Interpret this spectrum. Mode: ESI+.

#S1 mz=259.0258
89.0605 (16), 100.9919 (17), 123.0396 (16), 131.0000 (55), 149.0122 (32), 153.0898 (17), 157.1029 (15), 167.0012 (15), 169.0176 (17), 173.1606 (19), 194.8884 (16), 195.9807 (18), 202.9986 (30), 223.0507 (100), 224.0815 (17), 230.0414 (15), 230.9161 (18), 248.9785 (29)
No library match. No confident formula. Mass differences fit HCl to 223.0507. It comes off at 121 s.

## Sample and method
Organism or sample type: Mus musculus
Acquired on: maXis 4G
Preparation in this study: Plasma extracted with 100% methanol, lyophilized, resuspended in 50:50 methanol:water; undiluted and 10x dilution injected; LC-MS/MS on maXis 4G qTOF.
Material: portal vein blood plasma
Setting: specific-pathogen-free
Dose: 10x dilution
Extract: methanol
Data set: GF vs SPF murine portal peripheral blood
Repository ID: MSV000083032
